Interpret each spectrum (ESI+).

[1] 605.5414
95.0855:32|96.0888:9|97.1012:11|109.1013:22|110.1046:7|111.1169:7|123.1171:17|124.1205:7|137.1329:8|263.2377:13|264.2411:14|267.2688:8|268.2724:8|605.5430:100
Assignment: Ranked ion formulas (unconfirmed): C41H69N2O+, score 0.09. Fragments with one fitting formula: 137.1329 C10H17+, 123.1171 C9H15+, 111.1169 C8H15+, 109.1013 C8H13+, 97.1012 C7H13+, 95.0855 C7H11+. Retention 1035 s.

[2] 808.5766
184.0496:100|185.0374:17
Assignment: Ion formula probably C46H81NO8P+. The selected precursor is its M+2 isotope peak. Retention 1046 s.

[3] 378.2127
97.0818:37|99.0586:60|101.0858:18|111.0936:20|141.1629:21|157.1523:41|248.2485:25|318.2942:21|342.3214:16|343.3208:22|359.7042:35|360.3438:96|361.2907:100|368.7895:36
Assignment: Ion formula probably C17H32NO8+. This scan alone may not settle the call. Retention 1051 s.

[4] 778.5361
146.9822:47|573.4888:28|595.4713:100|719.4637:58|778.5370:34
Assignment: Ion formula probably C42H78NNaO8P+. Likely class: Glycerophospholipids. Retention 1054 s.
Annotated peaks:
- 146.9822 C2H5NaO4P+
- 573.4888 C37H65O4+
- 719.4637 C39H69NaO8P+ loss of C3H9N
- 778.5370 C42H78NNaO8P+ (precursor)

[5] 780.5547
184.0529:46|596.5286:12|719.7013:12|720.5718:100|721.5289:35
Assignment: Likely formula C44H78NO8P ([M+H]+, ion C44H79NO8P+). Likely class: Glycerophospholipids. Retention 1057 s.

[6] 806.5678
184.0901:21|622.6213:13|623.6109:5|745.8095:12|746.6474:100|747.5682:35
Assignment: Ion formula probably C46H81NO8P+. This scan alone may not settle the call. Some main peaks are unassigned, so the spectrum may be mixed. Retention 1060 s.

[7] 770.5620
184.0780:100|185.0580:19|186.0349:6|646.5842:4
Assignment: Ion formula probably C43H79NO8P+. The selected precursor is its M+2 isotope peak. Retention 1062 s.

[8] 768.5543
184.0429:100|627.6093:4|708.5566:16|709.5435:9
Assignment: Ion formula probably C43H79NO8P+. Likely class: Glycerophospholipids. This scan alone may not settle the call. Retention 1069 s.

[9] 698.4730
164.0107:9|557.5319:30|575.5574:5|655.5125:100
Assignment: Ion formula C36H70NNaO8P+; adduct and structure open. This scan alone may not settle the call. Some main peaks are unassigned, so the spectrum may be mixed. Retention 1084 s.

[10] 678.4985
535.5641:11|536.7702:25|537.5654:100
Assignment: Reads as inorganic or metal-containing ion. This scan alone may not settle the call. Retention 1085 s.

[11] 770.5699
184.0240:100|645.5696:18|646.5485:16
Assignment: Likely formula C43H80NO8P ([M+H]+, ion C43H81NO8P+). Likely class: Glycerophospholipids. Retention 1089 s.
Annotated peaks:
- 184.0240 C7H6NO5+

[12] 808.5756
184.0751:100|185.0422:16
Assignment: Probably PC 38:6, C46H80NO8P, as [M+H]+. The selected precursor is its M+2 isotope peak. Retention 1099 s.

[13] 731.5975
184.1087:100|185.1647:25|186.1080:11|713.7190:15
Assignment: Probably SM 36:2;O2, C41H81N2O6P, as [M+H]+. The selected precursor is its M+2 isotope peak. Retention 1117 s.

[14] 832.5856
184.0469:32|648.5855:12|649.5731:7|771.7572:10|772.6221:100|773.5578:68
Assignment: Ion formula probably C48H83NO8P+. This scan alone may not settle the call. Some main peaks are unassigned, so the spectrum may be mixed. Retention 1130 s.

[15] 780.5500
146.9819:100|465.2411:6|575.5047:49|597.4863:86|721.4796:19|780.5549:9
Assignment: Likely formula C42H80NO8P ([M+Na]+, ion C42H80NNaO8P+). Retention 1144 s.
Annotated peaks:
- 146.9819 C2H5NaO4P+
- 575.5047 C37H67O4+
- 721.4796 C39H71NaO8P+ loss of C3H9N
- 780.5549 C42H80NNaO8P+ (precursor)

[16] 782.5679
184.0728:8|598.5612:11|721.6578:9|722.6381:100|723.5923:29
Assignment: Ion formula probably C44H81NO8P+. This scan alone may not settle the call. Some main peaks are unassigned, so the spectrum may be mixed. Retention 1146 s.

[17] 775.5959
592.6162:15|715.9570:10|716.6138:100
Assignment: Ion formula probably C42H84N2O8P+. Retention 1161 s.

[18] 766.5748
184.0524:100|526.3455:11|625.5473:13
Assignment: Ion formula probably C44H81NO7P+. Likely class: Glycerophospholipids. Retention 1177 s.

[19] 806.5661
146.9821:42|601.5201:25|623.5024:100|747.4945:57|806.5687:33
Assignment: Probably PC 36:3, C44H82NO8P, as [M+Na]+. Retention 1178 s.
Annotated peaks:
- 146.9821 C2H5NaO4P+
- 601.5201 C39H69O4+
- 747.4945 C41H73NaO8P+ loss of C3H9N
- 806.5687 C44H82NNaO8P+ (precursor)

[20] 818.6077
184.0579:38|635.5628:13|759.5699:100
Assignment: Ion formula C48H85NO7P+; adduct and structure open. Likely class: Glycerophospholipids. This scan alone may not settle the call. Retention 1184 s.
Annotated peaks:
- 759.5699 C46H80O6P+ loss of C2H5NO

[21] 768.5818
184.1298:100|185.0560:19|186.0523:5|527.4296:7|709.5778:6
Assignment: Ion formula probably C44H81NO7P+. The selected precursor is its M+2 isotope peak. Retention 1188 s.

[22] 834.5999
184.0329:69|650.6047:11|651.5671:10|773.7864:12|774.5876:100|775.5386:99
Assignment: Ion formula probably C48H85NO8P+. This scan alone may not settle the call. Retention 1189 s.

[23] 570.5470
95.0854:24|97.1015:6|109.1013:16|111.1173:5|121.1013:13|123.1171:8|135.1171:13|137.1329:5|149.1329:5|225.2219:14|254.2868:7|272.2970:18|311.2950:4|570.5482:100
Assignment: Fragments with one fitting formula: 149.1329 C11H17+, 137.1329 C10H17+, 135.1171 C10H15+, 123.1171 C9H15+, 121.1013 C9H13+, 111.1173 C8H15+, 109.1013 C8H13+, 97.1015 C7H13+, 95.0854 C7H11+. Retention 1193 s.

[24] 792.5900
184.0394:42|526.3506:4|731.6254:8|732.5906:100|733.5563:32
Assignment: Ion formula C46H83NO7P+; adduct and structure open. This scan alone may not settle the call. Retention 1196 s.

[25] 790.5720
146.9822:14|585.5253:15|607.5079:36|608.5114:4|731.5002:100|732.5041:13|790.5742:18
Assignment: Likely formula C44H82NO7P ([M+Na]+, ion C44H82NNaO7P+). Likely class: Glycerophospholipids. Retention 1197 s.
Annotated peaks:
- 146.9822 C2H5NaO4P+
- 585.5253 C39H69O3+
- 731.5002 C41H73NaO7P+ loss of C3H9N
- 790.5742 C44H82NNaO7P+ (precursor)

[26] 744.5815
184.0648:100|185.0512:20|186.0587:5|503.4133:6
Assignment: Ion formula probably C42H81NO7P+. The selected precursor is its M+2 isotope peak. Retention 1198 s.

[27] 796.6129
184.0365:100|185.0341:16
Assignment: Tentatively the lipid PC O-38:5 (C46H84NO7P, [M+H]+). The selected precursor is its M+2 isotope peak. Retention 1211 s.

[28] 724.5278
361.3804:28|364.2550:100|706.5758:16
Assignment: Ion formula C41H75NO7P+; adduct and structure open. This scan alone may not settle the call. Retention 1211 s.

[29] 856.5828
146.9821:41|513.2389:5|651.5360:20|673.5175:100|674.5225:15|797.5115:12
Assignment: Tentatively the lipid PC 40:6 (C48H84NO8P, [M+Na]+). Retention 1213 s.
Annotated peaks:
- 146.9821 C2H5NaO4P+
- 513.2389 C27H39NaO6P+
- 651.5360 C43H71O4+
- 797.5115 C45H75NaO8P+ loss of C3H9N

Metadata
Species: Homo sapiens
Mass spectrometer: LTQ Velos ETD
Sample: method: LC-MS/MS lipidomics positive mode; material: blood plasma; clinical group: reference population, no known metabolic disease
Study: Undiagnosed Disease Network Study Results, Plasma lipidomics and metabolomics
